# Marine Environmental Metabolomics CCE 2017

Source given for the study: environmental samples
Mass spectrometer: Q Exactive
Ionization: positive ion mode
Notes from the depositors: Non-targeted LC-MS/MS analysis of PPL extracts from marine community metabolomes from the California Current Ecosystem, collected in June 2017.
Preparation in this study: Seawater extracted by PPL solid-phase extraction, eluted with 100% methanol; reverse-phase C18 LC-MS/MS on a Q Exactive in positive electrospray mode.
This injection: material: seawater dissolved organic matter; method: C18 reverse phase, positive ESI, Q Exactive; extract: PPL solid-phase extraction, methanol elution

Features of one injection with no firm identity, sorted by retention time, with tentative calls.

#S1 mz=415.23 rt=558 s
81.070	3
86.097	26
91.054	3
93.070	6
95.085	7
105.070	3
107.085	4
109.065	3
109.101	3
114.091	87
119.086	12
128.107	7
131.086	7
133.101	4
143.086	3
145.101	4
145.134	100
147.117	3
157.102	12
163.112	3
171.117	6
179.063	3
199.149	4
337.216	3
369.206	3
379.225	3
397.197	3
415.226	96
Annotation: Low-mass fragments fit 171.117 C13H15+, 145.134 C7H17N2O+, 131.086 C10H11+, 128.107 C7H14NO+, 119.086 C9H11+, 114.091 C6H12NO+, 95.085 C7H11+, 93.070 C7H9+, 86.097 C5H12N+.

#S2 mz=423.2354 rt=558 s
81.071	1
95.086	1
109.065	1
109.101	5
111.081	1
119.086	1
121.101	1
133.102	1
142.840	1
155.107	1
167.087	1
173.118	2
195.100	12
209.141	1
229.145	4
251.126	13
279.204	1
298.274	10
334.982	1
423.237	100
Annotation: Low-mass fragments fit 173.118 C9H17O3+, 155.107 C9H15O2+, 133.102 C10H13+, 121.101 C9H13+, 119.086 C9H11+, 111.081 C7H11O+, 109.101 C8H13+, 109.065 C7H9O+, 95.086 C7H11+.

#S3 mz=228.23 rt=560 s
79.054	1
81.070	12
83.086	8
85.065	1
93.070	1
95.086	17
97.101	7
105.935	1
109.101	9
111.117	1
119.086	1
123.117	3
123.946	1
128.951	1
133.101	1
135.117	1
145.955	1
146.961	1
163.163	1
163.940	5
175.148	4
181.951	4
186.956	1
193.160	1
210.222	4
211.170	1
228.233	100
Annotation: Unknown.
